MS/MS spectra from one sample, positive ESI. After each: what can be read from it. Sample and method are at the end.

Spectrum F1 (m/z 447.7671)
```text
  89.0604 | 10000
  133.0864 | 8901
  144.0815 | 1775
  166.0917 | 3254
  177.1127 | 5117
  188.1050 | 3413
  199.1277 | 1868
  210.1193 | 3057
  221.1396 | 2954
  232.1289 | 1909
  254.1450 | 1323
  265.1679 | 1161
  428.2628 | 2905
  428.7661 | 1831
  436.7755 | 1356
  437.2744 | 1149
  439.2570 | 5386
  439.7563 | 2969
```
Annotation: Small ions: 144.0815 C10H10N+, 89.0604 C4H9O2+. No confident formula. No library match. tR 3.3 min.

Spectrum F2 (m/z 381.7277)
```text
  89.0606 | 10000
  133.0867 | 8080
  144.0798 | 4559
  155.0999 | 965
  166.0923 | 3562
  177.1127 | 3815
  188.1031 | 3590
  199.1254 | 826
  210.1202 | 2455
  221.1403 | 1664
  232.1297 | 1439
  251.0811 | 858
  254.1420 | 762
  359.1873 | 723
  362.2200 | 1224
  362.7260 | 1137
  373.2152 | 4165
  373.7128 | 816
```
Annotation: Small ions: 89.0606 C4H9O2+. No confident formula. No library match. tR 3.2 min.

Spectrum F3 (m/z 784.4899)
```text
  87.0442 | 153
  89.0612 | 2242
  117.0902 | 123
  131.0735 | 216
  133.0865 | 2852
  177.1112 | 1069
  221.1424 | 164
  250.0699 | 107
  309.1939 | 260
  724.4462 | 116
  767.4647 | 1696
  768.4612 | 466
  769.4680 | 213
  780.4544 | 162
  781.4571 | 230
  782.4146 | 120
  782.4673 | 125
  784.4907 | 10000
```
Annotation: [M+NH4]+ of C34H70O18, probably HO-PEG17-OH, OCCOCCOCCOCCOCCOCCOCCOCCOCCOCCOCCOCCOCCOCCOCCOCCOCCO. Confidence 0.79. tR 3.2 min.
Peak formulas, by exact mass: 784.4907 C34H74NO18+ precursor; 768.4612 C33H70NO18+; 767.4647 C34H71O18+; 309.1939 C14H29O7+ from *CCOCCOCCOCCOCCOCCOCCO; 133.0865 C6H13O3+ from *CCOCCOCCO; 87.0442 C4H7O2+
Chance of each structure for C34H70O18 [M+NH4]+: 0.79 HO-PEG17-OH, OCCOCCOCCOCCOCCOCCOCCOCCOCCOCCOCCOCCOCCOCCOCCOCCOCCO; 0.21 not listed

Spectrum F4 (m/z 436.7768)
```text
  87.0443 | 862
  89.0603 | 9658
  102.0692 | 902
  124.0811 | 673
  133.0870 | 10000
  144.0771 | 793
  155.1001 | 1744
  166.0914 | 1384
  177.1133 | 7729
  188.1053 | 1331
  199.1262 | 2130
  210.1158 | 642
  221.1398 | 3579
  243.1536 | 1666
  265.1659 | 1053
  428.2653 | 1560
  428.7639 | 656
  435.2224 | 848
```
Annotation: Small ions: 144.0771 C5H10N3O2+, 133.0870 C6H13O3+, 89.0603 C4H9O2+, 87.0443 C4H7O2+. No confident formula. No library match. tR 3.3 min.

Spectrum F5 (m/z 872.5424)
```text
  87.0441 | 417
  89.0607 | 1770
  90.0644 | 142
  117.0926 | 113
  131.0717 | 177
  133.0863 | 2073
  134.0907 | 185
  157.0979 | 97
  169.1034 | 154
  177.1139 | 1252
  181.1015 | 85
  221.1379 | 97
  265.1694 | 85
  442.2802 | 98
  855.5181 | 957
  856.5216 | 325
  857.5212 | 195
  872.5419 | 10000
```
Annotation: [M+NH4]+ of C38H78O20; best candidate, uncertain: OCCOCCOCCOCCOCCOCCOCCOCCOCCOCCOCCOCCOCCOCCOCCOCCOCCOCCOCCO. Confidence 0.68. tR 3.3 min.
Peak formulas, by exact mass: 872.5419 C38H82NO20+ precursor; 855.5181 C38H79O20+; 442.2802 C23H40NO7+; 181.1015 C14H13+; 177.1139 C8H17O4+; 133.0863 C6H13O3+; 131.0717 C6H11O3+; 117.0926 C6H13O2+; 89.0607 C4H9O2+; 87.0441 C4H7O2+
Chance of each structure for C38H78O20 [M+NH4]+: 0.68 OCCOCCOCCOCCOCCOCCOCCOCCOCCOCCOCCOCCOCCOCCOCCOCCOCCOCCOCCO; 0.32 not listed

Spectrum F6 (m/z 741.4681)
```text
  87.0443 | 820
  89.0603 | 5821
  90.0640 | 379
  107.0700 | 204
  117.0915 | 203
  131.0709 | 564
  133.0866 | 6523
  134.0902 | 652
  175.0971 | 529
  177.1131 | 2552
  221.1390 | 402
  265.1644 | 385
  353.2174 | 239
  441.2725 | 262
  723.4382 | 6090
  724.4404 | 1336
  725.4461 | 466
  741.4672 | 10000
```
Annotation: Small ions: 89.0603 C4H9O2+, 87.0443 C4H7O2+. Formula candidates: C40H66N2NaO9+ (89% of fragment height); C37H65N4O11+ (93% of fragment height). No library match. tR 3.2 min.

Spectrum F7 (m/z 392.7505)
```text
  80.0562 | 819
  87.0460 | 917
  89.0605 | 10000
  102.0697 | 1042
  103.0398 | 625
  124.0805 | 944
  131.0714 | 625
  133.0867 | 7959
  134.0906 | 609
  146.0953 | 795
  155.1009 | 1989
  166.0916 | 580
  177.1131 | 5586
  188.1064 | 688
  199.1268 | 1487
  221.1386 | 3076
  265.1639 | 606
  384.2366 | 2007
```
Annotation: Small ions: 131.0714 C6H11O3+, 103.0398 C4H7O3+, 89.0605 C4H9O2+. No confident formula. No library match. tR 3.2 min.

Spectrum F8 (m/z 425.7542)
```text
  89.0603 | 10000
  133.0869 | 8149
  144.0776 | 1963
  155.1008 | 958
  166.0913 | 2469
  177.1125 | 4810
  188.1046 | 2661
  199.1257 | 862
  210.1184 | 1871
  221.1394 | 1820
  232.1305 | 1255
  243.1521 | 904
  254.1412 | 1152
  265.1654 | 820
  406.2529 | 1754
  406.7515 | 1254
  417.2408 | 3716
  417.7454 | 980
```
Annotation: Small ions: 133.0869 C6H13O3+, 89.0603 C4H9O2+. No confident formula. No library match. tR 3.3 min.

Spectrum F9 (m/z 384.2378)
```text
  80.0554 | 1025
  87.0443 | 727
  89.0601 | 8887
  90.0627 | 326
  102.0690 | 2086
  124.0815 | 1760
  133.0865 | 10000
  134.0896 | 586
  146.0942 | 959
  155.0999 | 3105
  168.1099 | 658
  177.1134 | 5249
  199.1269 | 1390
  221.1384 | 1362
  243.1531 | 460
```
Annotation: Best ion formula, uncertain: C20H34NO6+. A better scan would help confirm this. Confidence 0.87. tR 3.2 min.
Peak formulas, by exact mass: 221.1384 C10H21O5+; 177.1134 C8H17O4+; 133.0865 C6H13O3+; 89.0601 C4H9O2+; 87.0443 C4H7O2+

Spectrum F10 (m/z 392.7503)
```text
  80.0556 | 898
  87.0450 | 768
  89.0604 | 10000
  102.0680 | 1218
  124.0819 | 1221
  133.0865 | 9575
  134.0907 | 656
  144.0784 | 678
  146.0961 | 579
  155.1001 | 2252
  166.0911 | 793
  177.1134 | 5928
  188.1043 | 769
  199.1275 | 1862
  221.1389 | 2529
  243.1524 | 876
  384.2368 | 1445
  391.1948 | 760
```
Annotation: Small ions: 89.0604 C4H9O2+, 87.0450 C4H7O2+. No confident formula. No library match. tR 3.2 min.

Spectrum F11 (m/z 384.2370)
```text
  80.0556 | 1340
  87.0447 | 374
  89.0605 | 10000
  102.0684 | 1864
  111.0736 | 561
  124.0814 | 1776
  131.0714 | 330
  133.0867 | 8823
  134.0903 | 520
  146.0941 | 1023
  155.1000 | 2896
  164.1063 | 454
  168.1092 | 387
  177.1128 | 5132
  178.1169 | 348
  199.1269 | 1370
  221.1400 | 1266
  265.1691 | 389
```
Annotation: Best ion formula, uncertain: C20H34NO6+. A better scan would help confirm this. Confidence 0.84. tR 3.2 min.
Peak formulas, by exact mass: 221.1400 C10H21O5+; 177.1128 C8H17O4+; 133.0867 C6H13O3+; 89.0605 C4H9O2+

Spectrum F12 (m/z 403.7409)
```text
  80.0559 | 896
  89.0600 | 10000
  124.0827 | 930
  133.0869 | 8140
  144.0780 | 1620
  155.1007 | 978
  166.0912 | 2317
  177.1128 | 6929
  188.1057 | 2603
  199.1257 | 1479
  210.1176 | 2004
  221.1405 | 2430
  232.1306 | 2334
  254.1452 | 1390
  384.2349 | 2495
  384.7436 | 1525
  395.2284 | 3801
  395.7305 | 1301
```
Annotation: Small ions: 133.0869 C6H13O3+, 89.0600 C4H9O2+. No confident formula. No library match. tR 3.2 min.

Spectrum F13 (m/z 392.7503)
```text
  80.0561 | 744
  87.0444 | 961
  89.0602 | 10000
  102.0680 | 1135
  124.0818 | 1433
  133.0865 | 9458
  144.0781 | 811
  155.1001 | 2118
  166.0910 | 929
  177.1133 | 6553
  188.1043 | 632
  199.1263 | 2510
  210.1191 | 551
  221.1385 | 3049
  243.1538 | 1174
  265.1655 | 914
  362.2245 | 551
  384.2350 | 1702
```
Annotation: Small ions: 89.0602 C4H9O2+, 87.0444 C4H7O2+. No confident formula. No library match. tR 3.2 min.

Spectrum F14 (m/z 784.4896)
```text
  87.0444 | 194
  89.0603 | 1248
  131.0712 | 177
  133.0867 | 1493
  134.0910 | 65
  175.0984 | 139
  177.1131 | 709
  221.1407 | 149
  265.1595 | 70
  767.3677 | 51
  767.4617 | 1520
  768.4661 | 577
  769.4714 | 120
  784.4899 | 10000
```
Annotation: Ion formula C34H74NO18+; adduct and structure open. Confidence 0.93. tR 3.2 min.
Peak formulas, by exact mass: 784.4899 C34H74NO18+ precursor; 265.1595 C19H21O+; 221.1407 C10H21O5+; 177.1131 C8H17O4+; 175.0984 C8H15O4+; 133.0867 C6H13O3+; 131.0712 C6H11O3+; 89.0603 C4H9O2+; 87.0444 C4H7O2+

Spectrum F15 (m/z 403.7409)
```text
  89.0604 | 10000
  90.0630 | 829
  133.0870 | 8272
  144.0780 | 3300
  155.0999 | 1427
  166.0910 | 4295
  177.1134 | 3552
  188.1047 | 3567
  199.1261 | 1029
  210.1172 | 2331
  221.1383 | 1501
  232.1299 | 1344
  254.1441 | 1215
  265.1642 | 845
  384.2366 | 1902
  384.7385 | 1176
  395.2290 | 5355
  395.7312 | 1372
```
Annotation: Small ions: 133.0870 C6H13O3+, 89.0604 C4H9O2+. No confident formula. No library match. tR 3.2 min.

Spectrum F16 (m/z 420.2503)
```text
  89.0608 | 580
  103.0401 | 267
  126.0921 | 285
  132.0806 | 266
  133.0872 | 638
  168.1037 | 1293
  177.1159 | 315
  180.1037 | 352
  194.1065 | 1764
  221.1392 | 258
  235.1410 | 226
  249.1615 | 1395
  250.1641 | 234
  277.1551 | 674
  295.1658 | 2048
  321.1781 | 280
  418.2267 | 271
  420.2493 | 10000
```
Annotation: Best ion formula, uncertain: C22H34N3O5+. Confidence 0.75. tR 3.3 min.
Peak formulas, by exact mass: 420.2493 C22H34N3O5+ precursor; 295.1658 C15H23N2O4+; 277.1551 C15H21N2O3+; 249.1615 C14H21N2O2+; 194.1065 C10H14N2O2+•; 180.1037 C10H14NO2+; 177.1159 C11H15NO+•; 168.1037 C9H14NO2+; 132.0806 C9H10N+; 126.0921 C7H12NO+; 103.0401 C4H7O3+

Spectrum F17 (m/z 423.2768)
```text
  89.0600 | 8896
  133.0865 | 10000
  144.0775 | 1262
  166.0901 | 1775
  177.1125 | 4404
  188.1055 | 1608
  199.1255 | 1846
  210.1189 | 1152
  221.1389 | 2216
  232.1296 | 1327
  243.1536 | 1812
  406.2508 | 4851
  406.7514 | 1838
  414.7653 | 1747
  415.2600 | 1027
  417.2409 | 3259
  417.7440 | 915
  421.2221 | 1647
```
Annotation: Precursor loses NH3 to 406.2508. Small ions: 89.0600 C4H9O2+. No confident formula. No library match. tR 3.3 min.

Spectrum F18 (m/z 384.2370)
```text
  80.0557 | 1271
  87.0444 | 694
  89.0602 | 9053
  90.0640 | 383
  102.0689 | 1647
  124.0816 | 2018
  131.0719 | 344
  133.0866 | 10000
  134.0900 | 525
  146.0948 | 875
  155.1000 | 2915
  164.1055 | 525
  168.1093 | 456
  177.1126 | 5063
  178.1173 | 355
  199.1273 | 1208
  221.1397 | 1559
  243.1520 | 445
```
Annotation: Best ion formula, uncertain: C20H34NO6+. A better scan would help confirm this. Confidence 0.85. tR 3.2 min.
Peak formulas, by exact mass: 221.1397 C10H21O5+; 177.1126 C8H17O4+; 133.0866 C6H13O3+; 89.0602 C4H9O2+; 87.0444 C4H7O2+

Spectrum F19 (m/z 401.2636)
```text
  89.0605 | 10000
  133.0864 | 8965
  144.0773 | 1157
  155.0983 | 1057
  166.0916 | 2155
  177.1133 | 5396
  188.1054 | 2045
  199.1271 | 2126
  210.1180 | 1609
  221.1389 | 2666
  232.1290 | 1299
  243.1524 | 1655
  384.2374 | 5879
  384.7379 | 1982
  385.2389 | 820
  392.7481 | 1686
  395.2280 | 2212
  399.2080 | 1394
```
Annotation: Best ion formula, uncertain: C20H37N2O6+. A better scan would help confirm this. Confidence 0.64. tR 3.2 min.
Peak formulas, by exact mass: 221.1389 C10H21O5+; 177.1133 C8H17O4+; 133.0864 C6H13O3+; 89.0605 C4H9O2+

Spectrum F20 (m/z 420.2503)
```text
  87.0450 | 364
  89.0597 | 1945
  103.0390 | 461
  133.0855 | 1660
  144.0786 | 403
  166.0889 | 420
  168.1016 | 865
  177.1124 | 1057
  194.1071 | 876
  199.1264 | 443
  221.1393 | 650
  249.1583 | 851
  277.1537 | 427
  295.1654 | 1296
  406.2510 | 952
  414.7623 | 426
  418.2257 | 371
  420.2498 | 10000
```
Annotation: Best ion formula, uncertain: C22H34N3O5+. A better scan would help confirm this. Confidence 0.73. tR 3.3 min.
Peak formulas, by exact mass: 420.2498 C22H34N3O5+ precursor; 295.1654 C15H23N2O4+; 194.1071 C10H14N2O2+•; 103.0390 C4H7O3+; 87.0450 C4H7O2+

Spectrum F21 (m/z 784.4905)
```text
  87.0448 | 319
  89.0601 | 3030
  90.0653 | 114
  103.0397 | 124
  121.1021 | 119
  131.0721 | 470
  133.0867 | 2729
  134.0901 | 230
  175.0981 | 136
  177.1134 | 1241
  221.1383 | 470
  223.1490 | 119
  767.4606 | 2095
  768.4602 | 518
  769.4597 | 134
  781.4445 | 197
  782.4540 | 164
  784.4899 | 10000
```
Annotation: [M+NH4]+ of C34H70O18, probably HO-PEG17-OH, OCCOCCOCCOCCOCCOCCOCCOCCOCCOCCOCCOCCOCCOCCOCCOCCOCCO. Confidence 0.78. tR 3.2 min.
Peak formulas, by exact mass: 784.4899 C34H74NO18+ precursor; 768.4602 C33H70NO18+; 221.1383 C10H21O5+ from *CCOCCOCCOCCOCCO; 177.1134 C8H17O4+ from *CCOCCOCCOCCO; 175.0981 C8H15O4+; 133.0867 C6H13O3+ from *CCOCCOCCO; 103.0397 C4H7O3+; 89.0601 C4H9O2+ from *CCOCCO; 87.0448 C4H7O2+
Chance of each structure for C34H70O18 [M+NH4]+: 0.78 HO-PEG17-OH, OCCOCCOCCOCCOCCOCCOCCOCCOCCOCCOCCOCCOCCOCCOCCOCCOCCO; 0.22 not listed

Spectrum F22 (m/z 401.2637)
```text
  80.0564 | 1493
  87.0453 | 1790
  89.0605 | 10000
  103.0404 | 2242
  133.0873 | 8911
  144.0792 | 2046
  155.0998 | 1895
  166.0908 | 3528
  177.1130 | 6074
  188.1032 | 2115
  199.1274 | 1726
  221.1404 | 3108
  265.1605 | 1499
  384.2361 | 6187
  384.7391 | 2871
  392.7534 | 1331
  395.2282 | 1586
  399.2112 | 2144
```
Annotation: Best ion formula, uncertain: C20H37N2O6+. A better scan would help confirm this. Confidence 0.74. tR 3.2 min.
Peak formulas, by exact mass: 221.1404 C10H21O5+; 177.1130 C8H17O4+; 133.0873 C6H13O3+; 103.0404 C4H7O3+; 89.0605 C4H9O2+; 87.0453 C4H7O2+

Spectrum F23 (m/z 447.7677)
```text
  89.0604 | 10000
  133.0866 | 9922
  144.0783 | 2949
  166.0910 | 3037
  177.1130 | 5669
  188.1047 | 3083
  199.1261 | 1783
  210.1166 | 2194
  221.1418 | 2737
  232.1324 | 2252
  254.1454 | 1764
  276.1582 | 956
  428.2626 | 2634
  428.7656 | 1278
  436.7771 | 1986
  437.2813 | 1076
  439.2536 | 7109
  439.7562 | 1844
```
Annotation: Small ions: 89.0604 C4H9O2+. No confident formula. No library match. tR 3.3 min.

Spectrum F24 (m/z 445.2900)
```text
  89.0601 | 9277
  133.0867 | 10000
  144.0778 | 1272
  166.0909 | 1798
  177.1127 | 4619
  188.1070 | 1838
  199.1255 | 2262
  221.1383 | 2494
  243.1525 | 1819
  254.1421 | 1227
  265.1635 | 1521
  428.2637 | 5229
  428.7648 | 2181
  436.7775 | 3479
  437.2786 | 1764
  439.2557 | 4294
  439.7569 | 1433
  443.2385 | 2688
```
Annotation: Precursor loses NH3 to 428.2637. Small ions: 89.0601 C4H9O2+. No confident formula. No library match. tR 3.3 min.

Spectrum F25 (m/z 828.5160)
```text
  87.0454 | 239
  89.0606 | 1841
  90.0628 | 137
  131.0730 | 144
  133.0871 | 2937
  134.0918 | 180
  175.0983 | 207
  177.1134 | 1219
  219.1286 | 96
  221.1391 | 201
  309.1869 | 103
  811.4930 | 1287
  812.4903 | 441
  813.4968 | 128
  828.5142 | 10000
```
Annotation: Precursor loses NH3 to 811.4930. Small ions: 133.0871 C6H13O3+, 89.0606 C4H9O2+, 87.0454 C4H7O2+. No confident formula. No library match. tR 3.3 min.

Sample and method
Species: Homo sapiens
Acquired on: maXis
Preparation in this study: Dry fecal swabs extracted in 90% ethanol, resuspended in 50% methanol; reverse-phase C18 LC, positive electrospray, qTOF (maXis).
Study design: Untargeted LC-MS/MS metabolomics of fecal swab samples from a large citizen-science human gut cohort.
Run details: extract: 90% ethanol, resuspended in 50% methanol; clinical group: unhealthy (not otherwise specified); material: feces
Data set: AmericanGut3K dataset
